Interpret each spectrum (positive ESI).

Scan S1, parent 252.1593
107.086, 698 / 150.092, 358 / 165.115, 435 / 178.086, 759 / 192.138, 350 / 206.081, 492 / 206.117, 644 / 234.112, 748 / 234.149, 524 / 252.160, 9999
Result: The ion is C14H22NO3+. Retention 1.7 min.
Fragment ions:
m/z 107.086 C8H11+
m/z 150.092 C9H12NO+
m/z 165.115 C10H15NO+•
m/z 192.138 C12H18NO+ (C2H4O2 lost)
m/z 234.149 C14H20NO2+ (H2O lost)
m/z 252.160 C14H22NO3+ (precursor)

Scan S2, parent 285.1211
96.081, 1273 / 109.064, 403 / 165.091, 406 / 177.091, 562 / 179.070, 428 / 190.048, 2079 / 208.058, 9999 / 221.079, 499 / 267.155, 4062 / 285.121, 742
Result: The ion is C14H18N2NaO3+. Another ion of the same compound would help confirm this. Some main peaks are unassigned, so the spectrum may be mixed. Retention 2.0 min.

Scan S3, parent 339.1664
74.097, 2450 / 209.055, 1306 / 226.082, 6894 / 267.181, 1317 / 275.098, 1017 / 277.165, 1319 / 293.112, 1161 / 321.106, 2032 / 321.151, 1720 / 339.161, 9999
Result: Low-mass fragments fit 74.097 C4H12N+. Tentative formulas, best first: C15H23N4O5+ 0.13. Retention 1.9 min.

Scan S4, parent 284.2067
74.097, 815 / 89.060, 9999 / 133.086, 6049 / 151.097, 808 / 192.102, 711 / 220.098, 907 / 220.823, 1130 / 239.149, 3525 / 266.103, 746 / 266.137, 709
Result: C12H30NO6+; most likely C12H26O6 as [M+NH4]+. No structure assigned. Retention 1.8 min.
Fragment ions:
m/z 89.060 C4H9O2+
m/z 133.086 C6H13O3+
m/z 151.097 C6H15O4+
m/z 239.149 C10H23O6+ (C2H7N lost)

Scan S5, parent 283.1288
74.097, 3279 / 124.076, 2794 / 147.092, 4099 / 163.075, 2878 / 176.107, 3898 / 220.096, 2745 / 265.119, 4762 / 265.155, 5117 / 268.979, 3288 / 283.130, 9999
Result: The ion is C13H19N2O5+. Retention 1.8 min.
Fragment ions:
m/z 74.097 C4H12N+
m/z 124.076 C7H10NO+
m/z 147.092 C9H11N2+
m/z 163.075 C10H11O2+
m/z 176.107 C11H14NO+
m/z 265.119 C13H17N2O4+ (H2O lost)
m/z 283.130 C13H19N2O5+ (precursor)

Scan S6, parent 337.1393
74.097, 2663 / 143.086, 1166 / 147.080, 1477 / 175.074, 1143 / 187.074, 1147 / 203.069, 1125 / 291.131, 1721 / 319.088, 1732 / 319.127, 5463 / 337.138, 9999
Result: Low-mass fragments fit 143.086 C11H11+, 74.097 C4H12N+. Retention 1.9 min.

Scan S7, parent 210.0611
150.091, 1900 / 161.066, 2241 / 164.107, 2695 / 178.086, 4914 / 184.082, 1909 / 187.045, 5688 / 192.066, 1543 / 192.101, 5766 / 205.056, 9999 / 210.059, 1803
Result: No confident match or formula. Retention 1.8 min.

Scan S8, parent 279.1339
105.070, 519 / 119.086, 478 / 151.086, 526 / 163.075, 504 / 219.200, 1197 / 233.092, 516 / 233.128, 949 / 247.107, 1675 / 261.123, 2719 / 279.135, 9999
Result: Best ion formula, uncertain: C14H19N2O4+. Retention 1.7 min.
Fragment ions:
m/z 105.070 C8H9+
m/z 119.086 C9H11+
m/z 151.086 C8H11N2O+
m/z 233.092 C12H13N2O3+ (C2H6O lost)
m/z 247.107 C13H15N2O3+ (CH4O lost)
m/z 261.123 C14H17N2O3+ (H2O lost)
m/z 279.135 C14H19N2O4+ (precursor)

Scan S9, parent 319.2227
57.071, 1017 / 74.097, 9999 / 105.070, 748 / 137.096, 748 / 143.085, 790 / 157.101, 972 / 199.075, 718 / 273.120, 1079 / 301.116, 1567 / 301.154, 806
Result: Low-mass fragments fit 74.097 C4H12N+. Tentative formulas, best first: C15H31N2O5+ 0.13. Retention 1.9 min.

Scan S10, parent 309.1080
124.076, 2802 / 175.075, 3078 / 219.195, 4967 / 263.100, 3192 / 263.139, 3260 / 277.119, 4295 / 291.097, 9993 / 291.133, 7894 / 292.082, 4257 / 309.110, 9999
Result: Best ion formula, uncertain: C14H17N2O6+. Retention 1.8 min.

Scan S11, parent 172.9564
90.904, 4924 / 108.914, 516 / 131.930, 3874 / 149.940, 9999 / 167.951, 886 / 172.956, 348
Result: Reads as inorganic or metal-containing ion. Retention 2.0 min.

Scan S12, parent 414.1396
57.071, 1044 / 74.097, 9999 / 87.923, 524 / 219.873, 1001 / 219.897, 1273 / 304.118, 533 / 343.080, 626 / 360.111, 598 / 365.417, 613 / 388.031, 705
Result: Low-mass fragments fit 74.097 C4H12N+. Tentative formulas, best first: C18H24NO10+ 0.12. Retention 1.9 min.

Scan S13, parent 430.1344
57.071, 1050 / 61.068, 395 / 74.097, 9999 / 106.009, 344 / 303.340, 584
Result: Low-mass fragments fit 74.097 C4H12N+. Tentative formulas, best first: C18H24NO11+ 0.39. Retention 2.1 min.

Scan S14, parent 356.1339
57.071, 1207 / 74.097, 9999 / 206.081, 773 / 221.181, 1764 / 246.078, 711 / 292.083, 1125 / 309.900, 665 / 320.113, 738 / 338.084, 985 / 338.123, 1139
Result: Best ion formula, uncertain: C16H22NO8+. Retention 2.1 min.
Fragment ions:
m/z 57.071 C4H9+
m/z 74.097 C4H12N+
m/z 246.078 C13H12NO4+
m/z 292.083 C14H14NO6+ (C2H8O2 lost)
m/z 320.113 C16H18NO6+ (2 H2O lost)

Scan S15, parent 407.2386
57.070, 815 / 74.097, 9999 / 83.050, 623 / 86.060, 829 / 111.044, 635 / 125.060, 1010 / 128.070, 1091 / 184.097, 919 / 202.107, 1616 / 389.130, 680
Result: Best ion formula, uncertain: C18H35N2O8+. Another ion of the same compound would help confirm this. Retention 2.1 min.
Fragment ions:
m/z 57.070 C4H9+
m/z 74.097 C4H12N+
m/z 83.050 C5H7O+
m/z 86.060 C4H8NO+
m/z 111.044 C6H7O2+
m/z 125.060 C7H9O2+
m/z 128.070 C6H10NO2+
m/z 184.097 C9H14NO3+
m/z 202.107 C9H16NO4+

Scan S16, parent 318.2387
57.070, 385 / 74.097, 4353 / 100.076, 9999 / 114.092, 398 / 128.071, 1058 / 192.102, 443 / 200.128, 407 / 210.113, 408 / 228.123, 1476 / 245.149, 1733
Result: C15H32N3O4+; most likely C15H28N2O4 as [M+NH4]+. No structure assigned. A better scan would help confirm this. Retention 1.8 min.
Fragment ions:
m/z 74.097 C4H12N+
m/z 100.076 C5H10NO+
m/z 128.071 C6H10NO2+
m/z 200.128 C10H18NO3+
m/z 245.149 C11H21N2O4+ (C4H11N lost)

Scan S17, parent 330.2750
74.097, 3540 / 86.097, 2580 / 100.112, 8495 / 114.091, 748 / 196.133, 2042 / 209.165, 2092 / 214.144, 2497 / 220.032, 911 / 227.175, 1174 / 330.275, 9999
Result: C17H36N3O3+; most likely C17H35N3O3 as [M+H]+. No structure assigned. Retention 1.8 min.
Fragment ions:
m/z 74.097 C4H12N+
m/z 86.097 C5H12N+
m/z 100.112 C6H14N+
m/z 114.091 C6H12NO+
m/z 214.144 C11H20NO3+
m/z 330.275 C17H36N3O3+ (precursor)

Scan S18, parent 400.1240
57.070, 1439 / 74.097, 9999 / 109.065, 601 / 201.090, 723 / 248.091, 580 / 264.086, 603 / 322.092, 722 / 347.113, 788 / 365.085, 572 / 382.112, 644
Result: Low-mass fragments fit 109.065 C7H9O+, 74.097 C4H12N+, 57.070 C4H9+. Tentative formulas, best first: C14H24N3NaO7P+ 0.25. Retention 1.9 min.

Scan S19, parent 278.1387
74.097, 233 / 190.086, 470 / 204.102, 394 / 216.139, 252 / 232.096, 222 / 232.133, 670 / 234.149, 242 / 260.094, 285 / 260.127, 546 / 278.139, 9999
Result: C15H20NO4+; most likely C15H19NO4 as [M+H]+. No structure assigned. Retention 1.8 min.
Fragment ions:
m/z 74.097 C4H12N+
m/z 190.086 C11H12NO2+ (C4H8O2 lost)
m/z 204.102 C12H14NO2+ (C3H6O2 lost)
m/z 216.139 C14H18NO+ (CH2O3 lost)
m/z 232.133 C14H18NO2+ (CH2O2 lost)
m/z 234.149 C14H20NO2+ (CO2 lost)
m/z 278.139 C15H20NO4+ (precursor)

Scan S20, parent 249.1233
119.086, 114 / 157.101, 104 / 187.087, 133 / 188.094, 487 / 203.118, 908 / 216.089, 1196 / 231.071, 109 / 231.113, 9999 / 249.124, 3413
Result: C13H17N2O3+; most likely C13H16N2O3 as [M+H]+. No structure assigned. Retention 1.9 min.
Possible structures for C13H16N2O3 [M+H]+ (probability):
5% Cc1c(N)c(O)c2c(C)c3n(c2c1O)CCC3O
5% Cc1c(CO)c2c(n1C)C(=O)C=C(N(C)C)C2=O
3% CC1=C(N2CC2)C(=O)C(CCO)=C(N2CC2)C1=O
87% none of these
Fragment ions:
m/z 203.118 C12H15N2O+ (CH2O2 lost)
m/z 216.089 C12H12N2O2+•
m/z 231.113 C13H15N2O2+ (H2O lost)
m/z 249.124 C13H17N2O3+ (precursor)

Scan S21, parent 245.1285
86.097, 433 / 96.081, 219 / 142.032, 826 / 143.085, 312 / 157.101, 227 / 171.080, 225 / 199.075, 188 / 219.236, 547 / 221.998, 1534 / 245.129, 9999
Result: Best ion formula, uncertain: C14H17N2O2+. Retention 2.0 min.

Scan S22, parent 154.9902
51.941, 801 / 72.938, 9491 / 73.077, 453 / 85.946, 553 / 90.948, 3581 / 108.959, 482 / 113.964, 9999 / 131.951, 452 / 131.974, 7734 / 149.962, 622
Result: Reads as inorganic or metal-containing ion. Retention 1.8 min.

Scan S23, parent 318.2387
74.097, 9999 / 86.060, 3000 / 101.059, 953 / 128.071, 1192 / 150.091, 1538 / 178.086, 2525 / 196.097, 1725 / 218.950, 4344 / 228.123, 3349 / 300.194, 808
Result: Best ion formula, uncertain: C15H32N3O4+. Retention 2.1 min.
Fragment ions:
m/z 74.097 C4H12N+
m/z 86.060 C4H8NO+
m/z 101.059 C5H9O2+
m/z 128.071 C6H10NO2+
m/z 150.091 C9H12NO+

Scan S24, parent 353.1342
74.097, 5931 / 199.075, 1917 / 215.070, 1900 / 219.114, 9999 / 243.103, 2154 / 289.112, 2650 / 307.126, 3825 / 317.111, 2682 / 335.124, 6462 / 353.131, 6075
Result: The ion is C16H21N2O7+. Another ion of the same compound would help confirm this. Retention 2.0 min.

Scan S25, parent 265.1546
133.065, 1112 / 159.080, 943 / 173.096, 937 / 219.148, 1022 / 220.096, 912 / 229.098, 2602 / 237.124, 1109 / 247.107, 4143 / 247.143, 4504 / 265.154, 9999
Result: The ion is C14H21N2O3+. A better scan would help confirm this. Retention 2.0 min.

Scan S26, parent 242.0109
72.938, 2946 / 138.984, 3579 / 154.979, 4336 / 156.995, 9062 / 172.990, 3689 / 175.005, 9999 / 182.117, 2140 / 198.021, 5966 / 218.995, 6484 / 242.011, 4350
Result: Likely iron adduct ion: FeC8H12NO4+. Retention 1.8 min.

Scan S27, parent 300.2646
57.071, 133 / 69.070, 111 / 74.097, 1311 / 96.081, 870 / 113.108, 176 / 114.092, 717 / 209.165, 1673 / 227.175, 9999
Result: Best ion formula, uncertain: C16H34N3O2+. Retention 1.9 min.
Fragment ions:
m/z 74.097 C4H12N+
m/z 96.081 C6H10N+
m/z 114.092 C6H12NO+
m/z 227.175 C12H23N2O2+ (C4H11N lost)

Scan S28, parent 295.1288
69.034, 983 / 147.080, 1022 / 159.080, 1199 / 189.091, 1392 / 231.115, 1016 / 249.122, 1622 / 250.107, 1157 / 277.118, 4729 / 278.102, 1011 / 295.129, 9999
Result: The ion is C14H19N2O5+. Retention 1.9 min.
Fragment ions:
m/z 69.034 C4H5O+
m/z 147.080 C10H11O+
m/z 159.080 C11H11O+
m/z 189.091 C12H13O2+
m/z 278.102 C14H16NO5+ (NH3 lost)
m/z 295.129 C14H19N2O5+ (precursor)

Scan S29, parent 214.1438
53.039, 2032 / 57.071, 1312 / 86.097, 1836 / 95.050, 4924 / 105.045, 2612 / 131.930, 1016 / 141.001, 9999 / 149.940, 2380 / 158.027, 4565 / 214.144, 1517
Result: The ion is C11H20NO3+. Some main peaks are unassigned, so the spectrum may be mixed. Retention 1.8 min.

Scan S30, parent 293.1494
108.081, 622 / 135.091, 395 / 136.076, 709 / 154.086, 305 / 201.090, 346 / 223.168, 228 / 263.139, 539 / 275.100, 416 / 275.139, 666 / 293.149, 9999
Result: C15H21N2O4+; most likely C15H20N2O4 as [M+H]+. No structure assigned. Retention 1.8 min.
Fragment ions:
m/z 108.081 C7H10N+
m/z 135.091 C8H11N2+
m/z 136.076 C8H10NO+
m/z 154.086 C8H12NO2+
m/z 263.139 C14H19N2O3+ (CH2O lost)
m/z 275.139 C15H19N2O3+ (H2O lost)
m/z 293.149 C15H21N2O4+ (precursor)

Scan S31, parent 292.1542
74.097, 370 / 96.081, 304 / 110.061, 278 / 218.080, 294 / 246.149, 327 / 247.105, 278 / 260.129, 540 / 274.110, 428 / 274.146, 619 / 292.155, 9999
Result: The ion is C16H22NO4+. Retention 1.8 min.

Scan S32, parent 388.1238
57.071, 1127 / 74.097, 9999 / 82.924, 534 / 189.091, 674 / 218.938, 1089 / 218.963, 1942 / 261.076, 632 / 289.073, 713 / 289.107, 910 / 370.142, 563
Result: Best ion formula, uncertain: C16H22NO10+. Another ion of the same compound would help confirm this. Retention 1.9 min.
Fragment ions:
m/z 57.071 C4H9+
m/z 74.097 C4H12N+
m/z 189.091 C12H13O2+
m/z 261.076 C14H13O5+

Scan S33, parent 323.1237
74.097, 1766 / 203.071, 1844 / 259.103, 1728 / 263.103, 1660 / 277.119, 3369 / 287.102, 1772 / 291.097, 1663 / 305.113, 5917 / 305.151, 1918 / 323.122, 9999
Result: Neutral losses: H2O to 305.113, CH4O to 291.097, CH2O2 to 277.119, C2H4O2 to 263.103. Low-mass fragments fit 74.097 C4H12N+. Retention 1.8 min.

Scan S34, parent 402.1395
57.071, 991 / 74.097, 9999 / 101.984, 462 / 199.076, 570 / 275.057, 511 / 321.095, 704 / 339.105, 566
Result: Best ion formula, uncertain: C17H24NO10+. Another ion of the same compound would help confirm this. Retention 1.9 min.
Fragment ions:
m/z 57.071 C4H9+
m/z 74.097 C4H12N+
m/z 199.076 C13H11O2+
m/z 275.057 C14H11O6+

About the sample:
Source given for the study: environmental samples
MS platform: Q Exactive
Preparation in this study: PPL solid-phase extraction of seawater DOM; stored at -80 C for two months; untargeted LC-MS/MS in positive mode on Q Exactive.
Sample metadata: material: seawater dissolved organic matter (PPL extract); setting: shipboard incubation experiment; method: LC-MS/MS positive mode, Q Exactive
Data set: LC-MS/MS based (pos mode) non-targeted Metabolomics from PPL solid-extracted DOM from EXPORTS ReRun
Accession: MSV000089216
